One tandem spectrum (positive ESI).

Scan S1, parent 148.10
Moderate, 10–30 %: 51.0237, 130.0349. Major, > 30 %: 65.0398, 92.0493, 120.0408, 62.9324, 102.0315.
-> Reads as inorganic or metal-containing ion. A better scan would help confirm this. tR 304 s.

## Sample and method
Sample origin: Mus musculus
Acquired on: ABI Sciex 5600 TripleTOF
Material: serum
Genotype: Ahr knockout (Ahr-/-)
Treatment: none (chow diet)
Sample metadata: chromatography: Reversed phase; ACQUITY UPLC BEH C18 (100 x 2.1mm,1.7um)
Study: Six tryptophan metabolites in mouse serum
